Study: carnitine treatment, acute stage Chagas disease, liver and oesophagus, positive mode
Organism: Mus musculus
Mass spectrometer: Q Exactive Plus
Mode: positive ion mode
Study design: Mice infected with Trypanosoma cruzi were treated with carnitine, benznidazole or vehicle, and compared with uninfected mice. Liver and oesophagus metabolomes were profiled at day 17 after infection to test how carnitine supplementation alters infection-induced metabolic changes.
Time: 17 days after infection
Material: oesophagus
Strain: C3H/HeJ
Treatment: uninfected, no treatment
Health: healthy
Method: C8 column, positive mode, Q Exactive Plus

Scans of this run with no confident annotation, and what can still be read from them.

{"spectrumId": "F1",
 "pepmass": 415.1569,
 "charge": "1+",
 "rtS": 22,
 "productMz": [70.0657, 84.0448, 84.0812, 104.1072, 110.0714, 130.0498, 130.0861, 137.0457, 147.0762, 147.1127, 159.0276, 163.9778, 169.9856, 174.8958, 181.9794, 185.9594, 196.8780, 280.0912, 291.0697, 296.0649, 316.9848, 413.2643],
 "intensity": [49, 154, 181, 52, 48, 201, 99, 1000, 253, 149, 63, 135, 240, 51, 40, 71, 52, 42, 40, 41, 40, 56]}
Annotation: Low-mass fragments fit 147.1127 C6H15N2O2+, 147.0762 C5H11N2O3+, 130.0498 C5H8NO3+, 104.1072 C5H14NO+, 84.0812 C5H10N+, 84.0448 C4H6NO+.

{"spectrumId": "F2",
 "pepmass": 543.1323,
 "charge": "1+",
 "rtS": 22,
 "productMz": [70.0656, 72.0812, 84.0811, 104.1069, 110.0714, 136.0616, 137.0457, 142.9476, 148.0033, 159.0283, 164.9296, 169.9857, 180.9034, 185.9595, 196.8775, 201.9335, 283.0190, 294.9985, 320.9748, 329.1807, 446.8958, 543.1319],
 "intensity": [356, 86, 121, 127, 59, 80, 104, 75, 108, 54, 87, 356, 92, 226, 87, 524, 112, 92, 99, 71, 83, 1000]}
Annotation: Low-mass fragments fit 110.0714 C5H8N3+, 104.1069 C5H14NO+, 84.0811 C5H10N+, 72.0812 C4H10N+, 70.0656 C4H8N+.

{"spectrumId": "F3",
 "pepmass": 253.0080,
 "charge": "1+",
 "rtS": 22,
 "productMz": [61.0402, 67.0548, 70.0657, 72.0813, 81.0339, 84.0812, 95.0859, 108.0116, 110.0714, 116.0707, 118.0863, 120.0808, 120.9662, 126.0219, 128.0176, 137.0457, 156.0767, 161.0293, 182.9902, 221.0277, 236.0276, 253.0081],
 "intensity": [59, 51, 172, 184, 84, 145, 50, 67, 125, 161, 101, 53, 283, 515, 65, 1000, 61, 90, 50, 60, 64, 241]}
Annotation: Precursor loses C5H8O4 to 120.9662.

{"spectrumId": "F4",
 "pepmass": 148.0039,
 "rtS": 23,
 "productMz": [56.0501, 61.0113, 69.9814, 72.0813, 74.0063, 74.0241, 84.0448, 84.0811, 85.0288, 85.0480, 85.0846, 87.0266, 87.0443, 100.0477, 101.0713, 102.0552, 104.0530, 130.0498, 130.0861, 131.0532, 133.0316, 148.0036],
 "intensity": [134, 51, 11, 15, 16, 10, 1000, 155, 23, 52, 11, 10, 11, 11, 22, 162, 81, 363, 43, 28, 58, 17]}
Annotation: Tentative composition C2H7NNaO3S+. This ion alone may not settle the call. Much of the strong signal is not assigned to this ion.

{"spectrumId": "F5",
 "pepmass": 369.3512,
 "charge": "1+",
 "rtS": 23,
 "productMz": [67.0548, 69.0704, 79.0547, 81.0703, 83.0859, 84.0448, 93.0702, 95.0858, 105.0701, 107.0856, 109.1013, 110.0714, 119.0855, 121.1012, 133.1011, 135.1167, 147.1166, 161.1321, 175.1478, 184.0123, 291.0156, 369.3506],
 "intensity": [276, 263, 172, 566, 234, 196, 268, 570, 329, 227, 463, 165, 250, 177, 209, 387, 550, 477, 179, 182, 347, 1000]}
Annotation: Low-mass fragments fit 161.1321 C12H17+, 147.1166 C11H15+, 135.1167 C10H15+, 133.1011 C10H13+, 119.0855 C9H11+, 110.0714 C5H8N3+, 109.1013 C8H13+, 107.0856 C8H11+, 105.0701 C8H9+, 95.0858 C7H11+, 93.0702 C7H9+, 84.0448 C4H6NO+, 83.0859 C6H11+, 81.0703 C6H9+, 79.0547 C6H7+, 69.0704 C5H9+, 67.0548 C5H7+.

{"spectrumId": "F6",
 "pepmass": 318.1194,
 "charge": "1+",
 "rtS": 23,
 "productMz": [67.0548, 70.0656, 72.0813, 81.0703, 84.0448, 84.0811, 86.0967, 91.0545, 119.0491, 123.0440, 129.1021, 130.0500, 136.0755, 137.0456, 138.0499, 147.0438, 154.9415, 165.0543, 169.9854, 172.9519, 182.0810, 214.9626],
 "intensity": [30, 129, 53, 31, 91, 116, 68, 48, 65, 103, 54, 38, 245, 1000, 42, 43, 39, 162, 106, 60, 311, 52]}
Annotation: Low-mass fragments fit 86.0967 C5H12N+, 84.0811 C5H10N+, 84.0448 C4H6NO+, 72.0813 C4H10N+, 70.0656 C4H8N+. Candidate ion formulas, none certain: C14H24NO3S2+ 0.08.

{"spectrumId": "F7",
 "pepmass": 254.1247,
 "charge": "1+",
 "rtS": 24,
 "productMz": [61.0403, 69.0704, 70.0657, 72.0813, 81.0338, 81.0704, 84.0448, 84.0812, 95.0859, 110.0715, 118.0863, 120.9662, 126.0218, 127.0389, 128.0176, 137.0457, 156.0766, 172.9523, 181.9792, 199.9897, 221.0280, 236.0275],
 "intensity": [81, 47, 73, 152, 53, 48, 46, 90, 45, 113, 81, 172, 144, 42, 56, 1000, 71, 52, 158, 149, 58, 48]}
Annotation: Tentative composition C10H16N5O3+. A better scan would help confirm this. Estimated probability 0.69.
Peak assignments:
  69.0704 C5H9+
  70.0657 C4H8N+
  72.0813 C4H10N+
  81.0338 C5H5O+
  81.0704 C6H9+
  84.0448 C4H6NO+
  84.0812 C5H10N+
  95.0859 C7H11+
  110.0715 C5H8N3+
  118.0863 C5H12NO2+
  127.0389 C6H7O3+
  137.0457 C5H5N4O+
  156.0766 C6H10N3O2+
Possible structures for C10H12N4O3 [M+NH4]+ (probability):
  24% Didanosine, O=c1nc[nH]c2c1ncn2C1CCC(CO)O1
  76% not listed

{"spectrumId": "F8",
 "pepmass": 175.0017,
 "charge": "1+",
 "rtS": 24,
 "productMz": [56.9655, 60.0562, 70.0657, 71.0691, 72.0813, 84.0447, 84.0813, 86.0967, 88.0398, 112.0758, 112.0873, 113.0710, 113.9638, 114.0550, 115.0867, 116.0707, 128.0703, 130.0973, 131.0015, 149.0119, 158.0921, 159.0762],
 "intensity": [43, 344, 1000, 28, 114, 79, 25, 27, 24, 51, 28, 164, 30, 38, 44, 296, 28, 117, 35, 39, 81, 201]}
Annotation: No confident match or formula.

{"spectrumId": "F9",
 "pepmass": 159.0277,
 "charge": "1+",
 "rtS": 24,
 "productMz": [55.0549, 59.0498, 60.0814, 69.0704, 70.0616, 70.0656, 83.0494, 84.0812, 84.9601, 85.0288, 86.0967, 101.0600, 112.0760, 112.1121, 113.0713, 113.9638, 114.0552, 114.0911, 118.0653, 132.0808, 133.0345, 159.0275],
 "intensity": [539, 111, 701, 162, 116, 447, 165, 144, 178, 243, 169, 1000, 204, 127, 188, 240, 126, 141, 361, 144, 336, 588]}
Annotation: Precursor loses C2H2O3 to 85.0288. Low-mass fragments fit 85.0288 C4H5O2+, 83.0494 C5H7O+, 59.0498 C3H7O+, 55.0549 C4H7+.

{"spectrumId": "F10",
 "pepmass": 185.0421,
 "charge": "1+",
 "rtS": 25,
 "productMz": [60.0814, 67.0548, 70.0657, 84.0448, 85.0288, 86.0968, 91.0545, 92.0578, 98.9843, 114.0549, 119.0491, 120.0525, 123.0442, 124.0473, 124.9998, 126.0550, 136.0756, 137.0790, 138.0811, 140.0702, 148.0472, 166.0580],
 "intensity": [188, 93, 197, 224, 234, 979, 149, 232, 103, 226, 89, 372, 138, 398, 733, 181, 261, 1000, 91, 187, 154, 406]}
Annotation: Low-mass fragments fit 85.0288 C4H5O2+.

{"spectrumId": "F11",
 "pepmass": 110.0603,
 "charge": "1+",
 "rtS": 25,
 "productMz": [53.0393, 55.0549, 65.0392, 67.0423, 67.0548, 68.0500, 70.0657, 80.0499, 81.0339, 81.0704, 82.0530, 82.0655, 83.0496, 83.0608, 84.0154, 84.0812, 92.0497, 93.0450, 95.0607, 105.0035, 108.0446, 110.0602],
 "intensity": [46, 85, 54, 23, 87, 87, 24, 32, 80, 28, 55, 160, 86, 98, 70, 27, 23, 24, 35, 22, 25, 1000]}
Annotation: Composition C6H8NO+; not identified further. A better scan would help confirm this. Estimated probability 0.96.
Peak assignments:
  53.0393 C4H5+
  55.0549 C4H7+
  65.0392 C5H5+
  67.0548 C5H7+
  68.0500 C4H6N+
  80.0499 C5H6N+
  81.0339 C5H5O+
  82.0655 C5H8N+
  83.0496 C5H7O+
  92.0497 C6H6N+
  110.0602 C6H8NO+ (precursor)

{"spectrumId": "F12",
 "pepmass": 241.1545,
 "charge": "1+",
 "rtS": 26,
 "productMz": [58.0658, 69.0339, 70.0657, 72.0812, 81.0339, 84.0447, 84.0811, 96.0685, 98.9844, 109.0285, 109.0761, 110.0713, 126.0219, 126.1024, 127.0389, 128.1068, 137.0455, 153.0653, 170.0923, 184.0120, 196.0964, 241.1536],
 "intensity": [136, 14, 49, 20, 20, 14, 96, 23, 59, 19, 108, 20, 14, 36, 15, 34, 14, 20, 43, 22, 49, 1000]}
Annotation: Precursor loses C2H7N to 196.0964. Low-mass fragments fit 170.0923 C7H12N3O2+, 109.0761 C6H9N2+, 109.0285 C6H5O2+, 84.0811 C5H10N+, 84.0447 C4H6NO+, 81.0339 C5H5O+, 72.0812 C4H10N+, 70.0657 C4H8N+, 69.0339 C4H5O+, 58.0658 C3H8N+. Candidate ion formulas, none certain: C12H21N2O3+ 0.37.

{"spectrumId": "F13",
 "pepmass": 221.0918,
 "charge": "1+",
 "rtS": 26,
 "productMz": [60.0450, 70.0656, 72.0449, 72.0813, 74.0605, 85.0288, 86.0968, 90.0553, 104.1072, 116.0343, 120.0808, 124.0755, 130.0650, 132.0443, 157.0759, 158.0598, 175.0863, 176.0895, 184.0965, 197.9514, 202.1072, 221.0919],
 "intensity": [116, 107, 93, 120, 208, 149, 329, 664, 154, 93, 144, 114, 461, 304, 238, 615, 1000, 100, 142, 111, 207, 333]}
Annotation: Tentatively Oxindolylalanine, NC(CC1C(=O)Nc2ccccc21)C(=O)O (C11H12N2O3, [M+H]+). Estimated probability 0.53.
Peak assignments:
  60.0450 C2H6NO+
  70.0656 C4H8N+
  72.0449 C3H6NO+
  74.0605 C3H8NO+
  85.0288 C4H5O2+
  90.0553 C3H8NO2+
  116.0343 C4H6NO3+
  120.0808 C8H10N+
  124.0755 C7H10NO+
  130.0650 C9H8N+
  132.0443 C8H6NO+
  157.0759 C10H9N2+
  158.0598 C10H8NO+
  175.0863 C10H11N2O+
  221.0919 C11H13N2O3+ (precursor)
Possible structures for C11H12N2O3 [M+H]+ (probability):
  53% Oxindolylalanine, NC(CC1C(=O)Nc2ccccc21)C(=O)O
  4% 2-(3-amino-2-oxo-3,4-dihydro-1H-quinolin-4-yl)acetic acid, NC1C(=O)Nc2ccccc2C1CC(=O)O
  4% 2-amino-3-(3-hydroxyindol-3-yl)propanoic acid, NC(CC1(O)C=Nc2ccccc21)C(=O)O
  4% O=C(O)C1CC2(O)c3ccccc3NC2N1
  35% not listed

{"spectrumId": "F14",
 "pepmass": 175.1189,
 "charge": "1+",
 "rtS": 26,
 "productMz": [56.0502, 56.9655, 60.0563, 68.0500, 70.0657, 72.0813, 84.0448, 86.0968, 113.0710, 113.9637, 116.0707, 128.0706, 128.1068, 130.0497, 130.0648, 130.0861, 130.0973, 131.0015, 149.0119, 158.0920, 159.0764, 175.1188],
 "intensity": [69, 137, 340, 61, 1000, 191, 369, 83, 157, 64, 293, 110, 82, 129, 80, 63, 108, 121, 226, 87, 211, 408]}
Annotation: Tentatively Arginine, NC(N)=NCCCC(N)C(=O)O (C6H14N4O2, [M+H]+). Estimated probability 0.56.
Peak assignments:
  56.0502 C3H6N+
  68.0500 C4H6N+
  70.0657 C4H8N+
  72.0813 C4H10N+
  84.0448 C4H6NO+
  86.0968 C5H12N+
  113.0710 C5H9N2O+
  116.0707 C5H10NO2+
  130.0973 C5H12N3O+
  158.0920 C6H12N3O2+
  175.1188 C6H15N4O2+ (precursor)
Possible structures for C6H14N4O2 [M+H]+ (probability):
  56% Arginine, NC(N)=NCCCC(N)C(=O)O
  44% not listed

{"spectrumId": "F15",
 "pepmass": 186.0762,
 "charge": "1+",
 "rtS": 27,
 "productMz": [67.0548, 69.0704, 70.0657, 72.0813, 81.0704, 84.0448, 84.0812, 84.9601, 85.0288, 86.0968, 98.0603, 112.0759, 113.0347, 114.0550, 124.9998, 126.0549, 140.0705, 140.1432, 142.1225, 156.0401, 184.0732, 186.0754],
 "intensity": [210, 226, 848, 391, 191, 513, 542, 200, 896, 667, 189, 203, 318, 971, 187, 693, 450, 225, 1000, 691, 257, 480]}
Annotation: Tentative composition C8H12NO4+. Estimated probability 0.70.
Peak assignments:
  67.0548 C5H7+
  69.0704 C5H9+
  70.0657 C4H8N+
  72.0813 C4H10N+
  81.0704 C6H9+
  84.0448 C4H6NO+
  84.0812 C5H10N+
  85.0288 C4H5O2+
  86.0968 C5H12N+
  98.0603 C5H8NO+
  112.0759 C6H10NO+
  114.0550 C5H8NO2+
  126.0549 C6H8NO2+
  140.0705 C7H10NO2+
  186.0754 C8H12NO4+ (precursor)

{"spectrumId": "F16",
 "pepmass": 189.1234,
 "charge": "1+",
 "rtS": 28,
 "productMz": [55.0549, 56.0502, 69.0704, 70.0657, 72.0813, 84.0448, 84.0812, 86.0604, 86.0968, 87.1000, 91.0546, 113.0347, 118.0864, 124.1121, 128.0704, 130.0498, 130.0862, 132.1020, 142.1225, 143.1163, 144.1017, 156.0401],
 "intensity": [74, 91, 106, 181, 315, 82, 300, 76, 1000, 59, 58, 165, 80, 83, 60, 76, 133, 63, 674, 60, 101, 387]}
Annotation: C8H17N2O3+; most likely C8H16N2O3 as [M+H]+. No structure assigned. Estimated probability 0.82.
Peak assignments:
  55.0549 C4H7+
  56.0502 C3H6N+
  69.0704 C5H9+
  70.0657 C4H8N+
  72.0813 C4H10N+
  84.0448 C4H6NO+
  84.0812 C5H10N+
  86.0604 C4H8NO+
  86.0968 C5H12N+
  91.0546 C7H7+
  118.0864 C5H12NO2+
  128.0704 C6H10NO2+
  130.0498 C5H8NO3+
  130.0862 C6H12NO2+
  132.1020 C6H14NO2+
  144.1017 C7H14NO2+

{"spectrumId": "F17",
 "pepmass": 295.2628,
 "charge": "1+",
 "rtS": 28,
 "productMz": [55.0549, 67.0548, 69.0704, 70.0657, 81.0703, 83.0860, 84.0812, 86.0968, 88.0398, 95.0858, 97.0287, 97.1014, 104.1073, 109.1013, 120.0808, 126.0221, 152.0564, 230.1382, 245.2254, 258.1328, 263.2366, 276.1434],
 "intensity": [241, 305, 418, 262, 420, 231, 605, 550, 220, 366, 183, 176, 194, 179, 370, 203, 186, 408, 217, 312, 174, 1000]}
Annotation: Precursor loses CH4O to 263.2366. Low-mass fragments fit 109.1013 C8H13+, 97.1014 C7H13+, 97.0287 C5H5O2+, 95.0858 C7H11+, 88.0398 C3H6NO2+, 86.0968 C5H12N+, 84.0812 C5H10N+, 83.0860 C6H11+, 81.0703 C6H9+, 70.0657 C4H8N+, 69.0704 C5H9+, 67.0548 C5H7+, 55.0549 C4H7+.

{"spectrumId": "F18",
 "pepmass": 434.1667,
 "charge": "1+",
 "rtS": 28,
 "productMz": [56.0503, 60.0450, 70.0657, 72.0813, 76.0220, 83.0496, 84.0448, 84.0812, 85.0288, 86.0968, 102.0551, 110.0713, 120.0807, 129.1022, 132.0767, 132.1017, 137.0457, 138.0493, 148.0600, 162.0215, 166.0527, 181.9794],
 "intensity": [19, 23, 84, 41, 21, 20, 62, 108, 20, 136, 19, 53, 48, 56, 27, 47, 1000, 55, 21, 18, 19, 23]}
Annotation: Low-mass fragments fit 110.0713 C5H8N3+, 86.0968 C5H12N+, 84.0812 C5H10N+, 84.0448 C4H6NO+, 70.0657 C4H8N+. Candidate ion formulas, none certain: C19H24N5O7+ 0.24.

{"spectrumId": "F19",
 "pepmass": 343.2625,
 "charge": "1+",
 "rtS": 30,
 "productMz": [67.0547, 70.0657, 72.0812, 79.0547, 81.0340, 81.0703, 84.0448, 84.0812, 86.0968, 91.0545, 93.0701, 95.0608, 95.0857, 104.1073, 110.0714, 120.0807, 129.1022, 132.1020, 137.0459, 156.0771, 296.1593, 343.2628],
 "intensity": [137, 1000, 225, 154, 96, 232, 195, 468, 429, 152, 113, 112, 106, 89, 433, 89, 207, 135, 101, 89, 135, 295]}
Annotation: Low-mass fragments fit 137.0459 C5H5N4O+, 132.1020 C6H14NO2+, 129.1022 C6H13N2O+, 120.0807 C8H10N+, 110.0714 C5H8N3+, 104.1073 C5H14NO+, 95.0857 C7H11+, 95.0608 C5H7N2+, 93.0701 C7H9+, 91.0545 C7H7+, 86.0968 C5H12N+, 84.0812 C5H10N+, 84.0448 C4H6NO+, 81.0703 C6H9+, 81.0340 C5H5O+, 79.0547 C6H7+, 72.0812 C4H10N+, 70.0657 C4H8N+, 67.0547 C5H7+.

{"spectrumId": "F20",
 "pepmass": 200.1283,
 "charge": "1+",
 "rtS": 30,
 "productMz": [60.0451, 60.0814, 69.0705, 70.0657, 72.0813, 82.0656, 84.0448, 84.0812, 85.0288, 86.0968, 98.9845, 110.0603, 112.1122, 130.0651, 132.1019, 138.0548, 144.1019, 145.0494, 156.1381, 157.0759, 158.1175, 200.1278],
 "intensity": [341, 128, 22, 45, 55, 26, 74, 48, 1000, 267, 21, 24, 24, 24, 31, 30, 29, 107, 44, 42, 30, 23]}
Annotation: C10H18NO3+; most likely C10H17NO3 as [M+H]+. No structure assigned. Estimated probability 0.70.
Peak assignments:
  60.0451 C2H6NO+
  60.0814 C3H10N+
  70.0657 C4H8N+
  72.0813 C4H10N+
  84.0448 C4H6NO+
  84.0812 C5H10N+
  85.0288 C4H5O2+
  86.0968 C5H12N+
  156.1381 C9H18NO+
  200.1278 C10H18NO3+ (precursor)

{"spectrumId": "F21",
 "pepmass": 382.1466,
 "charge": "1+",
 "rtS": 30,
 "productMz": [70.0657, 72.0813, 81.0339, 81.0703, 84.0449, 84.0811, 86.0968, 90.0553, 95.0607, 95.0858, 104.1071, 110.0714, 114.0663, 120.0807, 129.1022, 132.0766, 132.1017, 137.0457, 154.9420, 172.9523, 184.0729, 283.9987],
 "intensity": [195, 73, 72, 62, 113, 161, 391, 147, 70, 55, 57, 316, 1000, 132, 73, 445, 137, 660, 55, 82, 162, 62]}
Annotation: Low-mass fragments fit 120.0807 C8H10N+, 114.0663 C4H8N3O+, 110.0714 C5H8N3+, 104.1071 C5H14NO+, 95.0858 C7H11+, 95.0607 C5H7N2+, 90.0553 C3H8NO2+, 86.0968 C5H12N+, 84.0811 C5H10N+, 84.0449 C4H6NO+, 81.0703 C6H9+, 81.0339 C5H5O+, 72.0813 C4H10N+, 70.0657 C4H8N+. Candidate ion formulas, none certain: C14H20N7O6+ 0.09.

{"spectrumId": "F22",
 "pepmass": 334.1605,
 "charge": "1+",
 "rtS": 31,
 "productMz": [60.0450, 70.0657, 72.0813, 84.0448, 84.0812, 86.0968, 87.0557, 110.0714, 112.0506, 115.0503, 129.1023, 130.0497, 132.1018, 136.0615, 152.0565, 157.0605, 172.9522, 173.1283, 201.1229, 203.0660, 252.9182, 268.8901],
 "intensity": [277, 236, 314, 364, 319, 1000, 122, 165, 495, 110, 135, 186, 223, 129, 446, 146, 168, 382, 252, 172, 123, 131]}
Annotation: C13H24N3O7+; most likely C13H23N3O7 as [M+H]+. No structure assigned. Estimated probability 0.94.
Peak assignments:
  60.0450 C2H6NO+
  70.0657 C4H8N+
  72.0813 C4H10N+
  84.0448 C4H6NO+
  84.0812 C5H10N+
  86.0968 C5H12N+
  87.0557 C3H7N2O+
  110.0714 C5H8N3+
  112.0506 C4H6N3O+
  115.0503 C4H7N2O2+
  129.1023 C6H13N2O+
  130.0497 C5H8NO3+
  132.1018 C6H14NO2+
  136.0615 C4H10NO4+
  152.0565 C4H10NO5+
  157.0605 C6H9N2O3+
  173.1283 C8H17N2O2+
  201.1229 C9H17N2O3+
  203.0660 C7H11N2O5+
Possible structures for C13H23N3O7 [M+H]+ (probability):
  28% Ser-Asp-Ile, CCC(C)C(NC(=O)C(CC(=O)O)NC(=O)C(N)CO)C(=O)O
  4% Ser-Asp-Leu, CC(C)CC(NC(=O)C(CC(=O)O)NC(=O)C(N)CO)C(=O)O
  68% not listed
